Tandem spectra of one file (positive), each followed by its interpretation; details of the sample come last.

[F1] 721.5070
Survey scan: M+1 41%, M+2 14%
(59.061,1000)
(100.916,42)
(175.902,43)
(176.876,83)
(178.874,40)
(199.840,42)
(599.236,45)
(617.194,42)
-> Tentative composition C44H70N2O4P+. Another ion of the same compound would help confirm this. Estimated probability 0.87. Eluted at 1201 s. CE 35.
Annotated peaks: m/z 59.061 C2H7N2+

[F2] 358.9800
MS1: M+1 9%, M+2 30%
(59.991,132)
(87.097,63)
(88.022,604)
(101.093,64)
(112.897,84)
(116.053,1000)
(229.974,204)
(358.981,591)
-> Reads as aluminium adduct ion (AlC15H8O7S+). Estimated probability 0.62. Eluted at 1201 s. CE 35.

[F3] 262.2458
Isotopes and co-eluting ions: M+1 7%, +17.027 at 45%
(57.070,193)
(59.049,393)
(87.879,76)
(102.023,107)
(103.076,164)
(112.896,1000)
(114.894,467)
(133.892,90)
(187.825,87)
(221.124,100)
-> Ion formula C15H33O3+; adduct and structure open. The selected precursor is its M+1 isotope peak. Eluted at 1202 s. CE 35.

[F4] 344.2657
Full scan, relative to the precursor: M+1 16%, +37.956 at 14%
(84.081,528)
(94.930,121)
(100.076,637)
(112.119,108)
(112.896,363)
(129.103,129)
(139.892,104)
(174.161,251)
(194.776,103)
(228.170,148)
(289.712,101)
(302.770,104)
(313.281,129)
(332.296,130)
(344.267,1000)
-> Not annotated. Eluted at 1202 s. CE 35.

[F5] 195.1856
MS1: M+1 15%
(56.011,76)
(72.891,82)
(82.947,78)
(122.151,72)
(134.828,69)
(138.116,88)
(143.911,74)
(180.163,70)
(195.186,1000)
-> Tentative composition C12H23N2+. Eluted at 1202 s. CE 35.

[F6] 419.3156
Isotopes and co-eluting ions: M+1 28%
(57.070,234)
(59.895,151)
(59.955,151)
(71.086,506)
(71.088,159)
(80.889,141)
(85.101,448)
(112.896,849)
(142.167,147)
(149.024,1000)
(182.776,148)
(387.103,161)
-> Tentatively Diisononyl phthalate, CC(C)CCCCCCOC(=O)c1ccccc1C(=O)OCCCCCCC(C)C or a related isomer (C26H42O4, [M+H]+). Class: Benzene and substituted derivatives. A better scan would help confirm this. Estimated probability 0.54. Eluted at 1202 s. CE 35.
Structure candidates for C26H42O4 [M+H]+, most likely first: 54% Diisononyl phthalate, CC(C)CCCCCCOC(=O)c1ccccc1C(=O)OCCCCCCC(C)C | 5% Bis(3,5,5-trimethylhexyl) phthalate, CC(CCOC(=O)c1ccccc1C(=O)OCCC(C)CC(C)(C)C)CC(C)(C)C | 3% bis(2,4-dimethylheptyl) benzene-1,2-dicarboxylate, CCCC(C)CC(C)COC(=O)c1ccccc1C(=O)OCC(C)CC(C)CCC | 38% other
Annotated peaks: m/z 57.070 C4H9+ | m/z 71.086 C5H11+ | m/z 85.101 C6H13+ | m/z 149.024 C8H5O3+

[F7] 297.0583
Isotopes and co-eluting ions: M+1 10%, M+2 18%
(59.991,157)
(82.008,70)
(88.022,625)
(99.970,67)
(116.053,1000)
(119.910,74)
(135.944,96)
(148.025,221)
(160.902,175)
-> Tentative composition C9H17N2O5S2+. Estimated probability 0.87. Eluted at 1202 s. CE 35.
Annotated peaks: m/z 59.991 CH2NS+ | m/z 88.022 C3H6NS+ | m/z 116.053 C5H10NS+

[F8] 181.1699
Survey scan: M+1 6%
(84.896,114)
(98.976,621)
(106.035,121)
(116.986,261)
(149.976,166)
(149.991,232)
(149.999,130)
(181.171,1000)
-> Ion formula C11H21N2+; adduct and structure open. Another ion of the same compound would help confirm this. Some main peaks are unassigned, so the spectrum may be mixed. Eluted at 1202 s. CE 35.

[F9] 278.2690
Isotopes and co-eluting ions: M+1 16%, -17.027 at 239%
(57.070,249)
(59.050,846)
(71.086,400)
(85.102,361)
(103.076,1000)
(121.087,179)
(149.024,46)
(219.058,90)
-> Tentatively 1-[2-(2-methoxyethoxy)ethoxy]decane, CCCCCCCCCCOCCOCCOC or a related isomer (C15H32O3, [M+NH4]+). Class: Organooxygen compounds. Estimated probability 0.52. Eluted at 1202 s. CE 35.
Structure candidates for C15H32O3 [M+NH4]+, most likely first: 52% 1-[2-(2-methoxyethoxy)ethoxy]decane, CCCCCCCCCCOCCOCCOC | 4% 2-(1-decoxypropan-2-yloxy)ethanol, CCCCCCCCCCOCC(C)OCCO | 44% other
Annotated peaks: m/z 57.070 C4H9+ | m/z 59.050 C3H7O+ | m/z 71.086 C5H11+ | m/z 85.102 C6H13+ | m/z 103.076 C5H11O2+ | m/z 121.087 C5H13O3+

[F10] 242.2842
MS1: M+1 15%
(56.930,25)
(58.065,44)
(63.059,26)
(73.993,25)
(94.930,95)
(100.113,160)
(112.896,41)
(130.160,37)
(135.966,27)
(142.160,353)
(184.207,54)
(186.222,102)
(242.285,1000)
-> [M]+ of C16H36N, probably Tetrabutylammonium, CCCC[N+](CCCC)(CCCC)CCCC. Estimated probability 0.88. Eluted at 1203 s. CE 35.
Structure candidates for C16H36N [M]+, most likely first: 88% Tetrabutylammonium, CCCC[N+](CCCC)(CCCC)CCCC | 12% other
Annotated peaks: m/z 58.065 C3H8N+ | m/z 100.113 C6H14N+ | m/z 130.160 C8H20N+ | m/z 142.160 C9H20N+ | m/z 184.207 C12H26N+ | m/z 186.222 C12H28N+ | m/z 242.285 C16H36N+ precursor

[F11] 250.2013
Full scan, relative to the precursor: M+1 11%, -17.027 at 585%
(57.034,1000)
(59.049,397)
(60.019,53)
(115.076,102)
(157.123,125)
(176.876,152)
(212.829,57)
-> Tentative composition C12H28NO4+. Estimated probability 0.67. Eluted at 1203 s. CE 35.
Structure candidates for C12H24O4 [M+NH4]+, most likely first: 31% C=CCOCC(C)OCC(C)OCC(C)O | 5% 2-[2-(2-prop-2-enoxypropoxy)propoxy]propan-1-ol, C=CCOC(C)COC(C)COC(C)CO | 64% other
Annotated peaks: m/z 57.034 C3H5O+ | m/z 59.049 C3H7O+ | m/z 115.076 C6H11O2+ | m/z 157.123 C9H17O2+

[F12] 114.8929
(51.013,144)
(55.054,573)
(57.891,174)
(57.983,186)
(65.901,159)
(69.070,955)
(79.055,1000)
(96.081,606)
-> No confident match or formula. The spectrum may be mixed. Eluted at 1203 s. CE 35.

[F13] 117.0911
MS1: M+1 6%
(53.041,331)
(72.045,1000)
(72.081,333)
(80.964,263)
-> Ion formula C6H13O2+; adduct and structure open. Some main peaks are unassigned, so the spectrum may be mixed. Eluted at 1203 s. CE 35.

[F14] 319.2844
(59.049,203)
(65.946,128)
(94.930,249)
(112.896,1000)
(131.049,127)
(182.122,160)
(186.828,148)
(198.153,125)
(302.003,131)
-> Tentative composition C18H39O4+. Another ion of the same compound would help confirm this. Some main peaks are unassigned, so the spectrum may be mixed. The spectrum may be mixed. Eluted at 1204 s. CE 35.

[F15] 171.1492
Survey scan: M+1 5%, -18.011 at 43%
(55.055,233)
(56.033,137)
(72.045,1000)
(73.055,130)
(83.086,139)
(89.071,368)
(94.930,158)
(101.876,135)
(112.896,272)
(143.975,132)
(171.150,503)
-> [M+H]+ of C9H18N2O; best candidate, uncertain: 3-Cyclohexyl-1,1-dimethylurea, CN(C)C(=O)NC1CCCCC1. Estimated probability 0.59. Eluted at 1204 s. CE 35.
Structure candidates for C9H18N2O [M+H]+, most likely first: 59% 3-Cyclohexyl-1,1-dimethylurea, CN(C)C(=O)NC1CCCCC1 | 5% N,N,4,4,6-pentamethyl-5,6-dihydro-1,3-oxazin-2-amine, CC1CC(C)(C)N=C(N(C)C)O1 | 36% other
Annotated peaks: m/z 55.055 C4H7+ | m/z 72.045 C3H6NO+ | m/z 83.086 C6H11+ | m/z 89.071 C3H9N2O+ | m/z 171.150 C9H19N2O+ precursor

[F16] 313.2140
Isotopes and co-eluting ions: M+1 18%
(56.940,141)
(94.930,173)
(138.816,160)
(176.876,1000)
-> Ion formula C16H34KO3+; adduct and structure open. Another ion of the same compound would help confirm this. Some main peaks are unassigned, so the spectrum may be mixed. Eluted at 1204 s. CE 35.

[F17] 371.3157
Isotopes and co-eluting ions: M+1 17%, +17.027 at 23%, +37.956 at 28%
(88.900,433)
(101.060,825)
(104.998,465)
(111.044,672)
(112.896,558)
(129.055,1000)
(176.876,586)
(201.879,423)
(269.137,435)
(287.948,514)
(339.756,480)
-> Tentative composition C22H43O4+. Some main peaks are unassigned, so the spectrum may be mixed. Eluted at 1204 s. CE 35.

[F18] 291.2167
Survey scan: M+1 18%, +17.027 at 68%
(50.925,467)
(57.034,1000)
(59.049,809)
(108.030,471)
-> Tentative composition C15H31O5+. Estimated probability 0.80. Eluted at 1204 s. CE 35.
Structure candidates, most likely first: 7% 2-[2-[2-(2-prop-2-enoxypropoxy)propoxy]propoxy]propan-1-ol, C=CCOC(C)COC(C)COC(C)COC(C)CO as [M+H]+ | 3% PPG (5), CC(O)COC(C)COC(C)COC(C)COC(C)CO as [M+H-H2O]+ | 90% other
Annotated peaks: m/z 57.034 C3H5O+ | m/z 59.049 C3H7O+

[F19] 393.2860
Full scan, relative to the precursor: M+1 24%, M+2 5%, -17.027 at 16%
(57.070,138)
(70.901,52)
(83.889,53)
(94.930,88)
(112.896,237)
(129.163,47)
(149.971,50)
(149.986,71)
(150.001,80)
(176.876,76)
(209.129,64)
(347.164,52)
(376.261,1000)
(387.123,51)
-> Tentative composition C21H37N4O3+. A better scan would help confirm this. Estimated probability 0.81. Eluted at 1204 s. CE 35.
Annotated peaks: m/z 57.070 C4H9+ | m/z 209.129 C11H17N2O2+ | m/z 376.261 C21H34N3O3+

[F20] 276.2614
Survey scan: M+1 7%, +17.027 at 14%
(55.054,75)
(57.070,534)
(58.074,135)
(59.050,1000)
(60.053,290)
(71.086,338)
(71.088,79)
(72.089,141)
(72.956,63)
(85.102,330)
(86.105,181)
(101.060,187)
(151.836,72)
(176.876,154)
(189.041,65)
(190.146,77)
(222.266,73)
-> Likely formula C16H34O3 ([M+H]+, ion C16H35O3+). The selected precursor is its M+1 isotope peak. Estimated probability 0.92. Eluted at 1205 s. CE 35.

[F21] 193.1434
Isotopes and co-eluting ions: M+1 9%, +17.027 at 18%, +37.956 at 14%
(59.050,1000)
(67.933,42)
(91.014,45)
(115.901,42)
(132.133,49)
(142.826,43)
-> Tentative composition C9H21O4+. Estimated probability 0.89. Eluted at 1205 s. CE 35.
Annotated peaks: m/z 59.050 C3H7O+

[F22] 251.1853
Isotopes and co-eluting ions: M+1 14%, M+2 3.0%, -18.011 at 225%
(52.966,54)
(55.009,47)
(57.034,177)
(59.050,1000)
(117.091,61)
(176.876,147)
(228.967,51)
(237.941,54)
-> [M+H]+ of C12H26O5; best candidate, uncertain: Tetrapropylene glycol, CC(O)COC(C)COC(C)COC(C)CO. Class: Organooxygen compounds. Estimated probability 0.53. Eluted at 1205 s. CE 35.
Structure candidates for C12H26O5 [M+H]+, most likely first: 53% Tetrapropylene glycol, CC(O)COC(C)COC(C)COC(C)CO | 6% CC(O)COC(C)COCC(C)OCC(C)O | 5% 1-[2-[2-(2-hydroxypropoxy)propoxy]propoxy]propan-2-ol, CC(O)COCC(C)OCC(C)OCC(C)O | 5% CC(O)COCC(C)OC(C)COCC(C)O | 5% 3-[3-[3-(3-hydroxypropoxy)propoxy]propoxy]propan-1-ol, OCCCOCCCOCCCOCCCO | 26% other
Annotated peaks: m/z 57.034 C3H5O+ | m/z 59.050 C3H7O+ | m/z 117.091 C6H13O2+

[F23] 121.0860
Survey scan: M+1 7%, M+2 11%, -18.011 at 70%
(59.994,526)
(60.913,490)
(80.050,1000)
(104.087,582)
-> Tentative composition C5H13O3+. Some main peaks are unassigned, so the spectrum may be mixed. Eluted at 1206 s. CE 35.

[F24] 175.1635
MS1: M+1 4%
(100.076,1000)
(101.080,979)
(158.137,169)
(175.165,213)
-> Ion formula C8H20N3O+; adduct and structure open. The selected precursor is its M+1 isotope peak. Eluted at 1206 s. CE 35.

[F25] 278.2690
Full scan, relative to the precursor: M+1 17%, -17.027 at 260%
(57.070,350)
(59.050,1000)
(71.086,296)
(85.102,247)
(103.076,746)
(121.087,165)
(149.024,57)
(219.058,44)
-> Tentatively 1-[2-(2-methoxyethoxy)ethoxy]decane, CCCCCCCCCCOCCOCCOC or a related isomer (C15H32O3, [M+NH4]+). Class: Organooxygen compounds. Estimated probability 0.52. Eluted at 1206 s. CE 35.
Structure candidates for C15H32O3 [M+NH4]+, most likely first: 52% 1-[2-(2-methoxyethoxy)ethoxy]decane, CCCCCCCCCCOCCOCCOC | 4% 2-(1-decoxypropan-2-yloxy)ethanol, CCCCCCCCCCOCC(C)OCCO | 44% other
Annotated peaks: m/z 57.070 C4H9+ | m/z 59.050 C3H7O+ | m/z 71.086 C5H11+ | m/z 85.102 C6H13+ | m/z 103.076 C5H11O2+ | m/z 121.087 C5H13O3+

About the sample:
Organism or sample type: Vibrio cholerae
Instrument: Thermo Fusion Orbitrap
Material: bacterial cells
Method: hilic pos
Strain: N16961 background
Sample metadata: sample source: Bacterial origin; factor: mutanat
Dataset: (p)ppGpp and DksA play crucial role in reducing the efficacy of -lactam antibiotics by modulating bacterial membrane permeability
